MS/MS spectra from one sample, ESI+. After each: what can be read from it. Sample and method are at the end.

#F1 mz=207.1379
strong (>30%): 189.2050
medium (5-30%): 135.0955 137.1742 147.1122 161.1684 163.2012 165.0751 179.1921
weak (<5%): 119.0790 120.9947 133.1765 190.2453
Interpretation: The ion is C13H19O2+. This scan alone may not settle the call. Much of the strong signal is not assigned to this ion. RT 8.9 min.

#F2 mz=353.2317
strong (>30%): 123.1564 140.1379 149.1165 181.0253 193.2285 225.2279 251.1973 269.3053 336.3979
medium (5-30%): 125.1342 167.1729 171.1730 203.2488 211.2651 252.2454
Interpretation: The ion is C20H33O5+. This scan alone may not settle the call. Much of the strong signal is not assigned to this ion. RT 8.9 min.

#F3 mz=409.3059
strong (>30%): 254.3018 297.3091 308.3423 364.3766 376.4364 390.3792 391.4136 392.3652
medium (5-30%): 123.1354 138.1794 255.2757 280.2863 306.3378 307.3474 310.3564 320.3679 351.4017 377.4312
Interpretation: Best ion formula, uncertain: C23H41N2O4+. This scan alone may not settle the call. Much of the strong signal is not assigned to this ion. RT 9.0 min.

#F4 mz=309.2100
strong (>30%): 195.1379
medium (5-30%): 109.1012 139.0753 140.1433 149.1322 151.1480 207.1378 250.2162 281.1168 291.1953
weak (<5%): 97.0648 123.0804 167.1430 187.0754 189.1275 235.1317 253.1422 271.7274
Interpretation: Small ions: 151.1480 C11H19+, 149.1322 C11H17+, 140.1433 C9H18N+, 109.1012 C8H13+. RT 9.0 min.

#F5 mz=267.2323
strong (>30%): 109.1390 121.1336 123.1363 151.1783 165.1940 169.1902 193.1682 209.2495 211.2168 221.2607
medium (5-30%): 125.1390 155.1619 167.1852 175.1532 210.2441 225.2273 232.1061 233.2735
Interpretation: Best ion formula, uncertain: C17H31O2+. This scan alone may not settle the call. Much of the strong signal is not assigned to this ion. RT 9.0 min.

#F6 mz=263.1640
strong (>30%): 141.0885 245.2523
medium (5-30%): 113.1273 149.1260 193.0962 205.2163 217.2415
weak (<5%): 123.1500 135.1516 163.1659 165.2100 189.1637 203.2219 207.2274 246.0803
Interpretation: The ion is C16H23O3+. This scan alone may not settle the call. Much of the strong signal is not assigned to this ion. RT 9.0 min.

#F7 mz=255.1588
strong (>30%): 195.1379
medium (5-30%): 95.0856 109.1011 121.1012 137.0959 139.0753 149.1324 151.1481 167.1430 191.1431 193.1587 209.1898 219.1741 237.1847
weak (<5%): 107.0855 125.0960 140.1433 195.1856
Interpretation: Likely formula C14H22O4 ([M+H]+, ion C14H23O4+). This scan alone may not settle the call. Confidence 0.82. RT 9.1 min.

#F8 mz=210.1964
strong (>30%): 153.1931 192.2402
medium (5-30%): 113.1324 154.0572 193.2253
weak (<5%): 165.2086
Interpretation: The ion is C12H24N3+. This scan alone may not settle the call. Much of the strong signal is not assigned to this ion. RT 9.1 min.

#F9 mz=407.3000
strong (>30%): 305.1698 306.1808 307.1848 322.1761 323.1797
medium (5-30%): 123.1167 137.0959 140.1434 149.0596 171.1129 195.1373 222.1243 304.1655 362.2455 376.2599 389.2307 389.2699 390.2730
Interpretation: Best ion formula, uncertain: C22H39N4O3+. This scan alone may not settle the call. RT 9.1 min.

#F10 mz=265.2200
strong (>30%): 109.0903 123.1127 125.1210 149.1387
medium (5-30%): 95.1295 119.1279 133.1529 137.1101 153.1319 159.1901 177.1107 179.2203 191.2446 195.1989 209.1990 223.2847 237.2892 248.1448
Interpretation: Losses from the precursor: C3H2O3 to 179.2203. RT 9.2 min.

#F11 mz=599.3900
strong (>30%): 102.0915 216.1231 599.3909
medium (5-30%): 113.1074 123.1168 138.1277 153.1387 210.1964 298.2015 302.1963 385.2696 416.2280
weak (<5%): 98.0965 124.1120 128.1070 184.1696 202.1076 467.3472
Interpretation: Small ions: 153.1387 C9H17N2+, 138.1277 C9H16N+, 124.1120 C8H14N+, 123.1168 C9H15+, 113.1074 C6H13N2+, 98.0965 C6H12N+. RT 9.2 min.

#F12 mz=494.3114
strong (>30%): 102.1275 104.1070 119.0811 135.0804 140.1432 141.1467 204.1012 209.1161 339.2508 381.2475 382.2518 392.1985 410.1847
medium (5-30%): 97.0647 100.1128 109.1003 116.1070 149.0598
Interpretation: Best ion formula, uncertain: C27H44NO7+. This scan alone may not settle the call. Confidence 0.68. RT 9.2 min.

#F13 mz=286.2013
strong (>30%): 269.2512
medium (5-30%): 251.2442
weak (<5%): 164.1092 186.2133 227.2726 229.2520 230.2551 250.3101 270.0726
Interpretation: The ion is C15H28NO4+. This scan alone may not settle the call. Much of the strong signal is not assigned to this ion. RT 9.2 min.

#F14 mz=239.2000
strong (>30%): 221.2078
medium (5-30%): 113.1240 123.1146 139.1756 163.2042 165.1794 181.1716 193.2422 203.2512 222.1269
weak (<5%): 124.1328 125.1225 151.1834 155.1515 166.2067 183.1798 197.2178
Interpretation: Best ion formula, uncertain: C15H27O2+. Much of the strong signal is not assigned to this ion. RT 9.3 min.

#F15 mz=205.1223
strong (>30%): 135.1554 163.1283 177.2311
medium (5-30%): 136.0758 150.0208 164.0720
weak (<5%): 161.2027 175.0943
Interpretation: The ion is C13H17O2+. This scan alone may not settle the call. Much of the strong signal is not assigned to this ion. RT 9.3 min.

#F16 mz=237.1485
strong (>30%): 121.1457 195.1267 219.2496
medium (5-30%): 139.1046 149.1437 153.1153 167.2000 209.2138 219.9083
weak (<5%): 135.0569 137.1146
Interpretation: Best ion formula, uncertain: C14H21O3+. This scan alone may not settle the call. Much of the strong signal is not assigned to this ion. RT 9.3 min.

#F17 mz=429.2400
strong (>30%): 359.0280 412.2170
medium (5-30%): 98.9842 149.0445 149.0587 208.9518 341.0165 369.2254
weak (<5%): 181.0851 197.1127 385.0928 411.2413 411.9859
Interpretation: Likely siloxane background ion. This scan alone may not settle the call. Confidence 0.93. RT 9.4 min.

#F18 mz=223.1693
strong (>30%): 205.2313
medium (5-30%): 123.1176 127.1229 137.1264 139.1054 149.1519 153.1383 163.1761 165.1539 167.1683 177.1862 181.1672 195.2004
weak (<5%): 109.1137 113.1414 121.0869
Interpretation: The ion is C14H23O2+. This scan alone may not settle the call. Much of the strong signal is not assigned to this ion. RT 9.4 min.

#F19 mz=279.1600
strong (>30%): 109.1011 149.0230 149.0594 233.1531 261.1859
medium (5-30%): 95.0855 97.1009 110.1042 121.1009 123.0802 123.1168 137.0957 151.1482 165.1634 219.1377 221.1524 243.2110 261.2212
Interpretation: Best ion formula, uncertain: C16H23O4+. This scan alone may not settle the call. Confidence 0.53. RT 9.5 min.
Possible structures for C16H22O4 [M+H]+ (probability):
Dibutyl phthalate, CCCCOC(=O)c1ccccc1C(=O)OCCCC, p=14%
none of these, p=86%

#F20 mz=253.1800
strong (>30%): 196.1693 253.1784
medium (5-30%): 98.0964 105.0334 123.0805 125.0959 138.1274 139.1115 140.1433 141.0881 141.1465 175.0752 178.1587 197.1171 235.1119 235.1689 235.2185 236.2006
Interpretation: Best ion formula, uncertain: C15H25O3+. The call may need more than this one scan. RT 9.5 min.

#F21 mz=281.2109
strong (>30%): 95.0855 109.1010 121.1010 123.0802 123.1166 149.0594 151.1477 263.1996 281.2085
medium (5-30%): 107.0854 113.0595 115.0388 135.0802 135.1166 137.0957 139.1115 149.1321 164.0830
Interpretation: Losses from the precursor: H2O to 263.1996. Small ions: 151.1477 C11H19+, 149.1321 C11H17+, 135.1166 C10H15+, 123.1166 C9H15+, 121.1010 C9H13+, 109.1010 C8H13+, 107.0854 C8H11+, 95.0855 C7H11+. RT 9.5 min.

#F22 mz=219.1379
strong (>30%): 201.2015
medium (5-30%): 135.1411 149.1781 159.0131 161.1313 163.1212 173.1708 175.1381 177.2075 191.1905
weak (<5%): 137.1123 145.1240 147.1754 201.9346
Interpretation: The ion is C14H19O2+. This scan alone may not settle the call. Much of the strong signal is not assigned to this ion. RT 9.6 min.

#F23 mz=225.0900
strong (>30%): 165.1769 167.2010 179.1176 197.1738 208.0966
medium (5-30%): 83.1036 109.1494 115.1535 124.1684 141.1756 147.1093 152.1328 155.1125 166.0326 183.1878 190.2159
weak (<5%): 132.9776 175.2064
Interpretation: The ion is C15H13O2+. This scan alone may not settle the call. Much of the strong signal is not assigned to this ion. RT 9.6 min.

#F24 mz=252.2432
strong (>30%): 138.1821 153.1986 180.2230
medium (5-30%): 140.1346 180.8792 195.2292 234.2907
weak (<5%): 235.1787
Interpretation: The ion is C15H30N3+. This scan alone may not settle the call. Much of the strong signal is not assigned to this ion. RT 9.6 min.

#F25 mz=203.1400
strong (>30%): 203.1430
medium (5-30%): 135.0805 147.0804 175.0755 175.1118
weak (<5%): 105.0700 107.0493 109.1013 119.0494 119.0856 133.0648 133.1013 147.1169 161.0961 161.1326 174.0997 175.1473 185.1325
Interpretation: Likely formula C14H18O ([M+H]+, ion C14H19O+). Confidence 0.79. RT 9.7 min.

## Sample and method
Sample origin: Homo sapiens
Mass spectrometer: LTQ Orbitrap Velos
This injection: time: 0 h; material: primary human airway epithelial cells; treatment: icMERS-CoV infection; method: lipidomics LC-MS/MS positive mode, HSS T3 column, LTQ Orbitrap Velos
Title: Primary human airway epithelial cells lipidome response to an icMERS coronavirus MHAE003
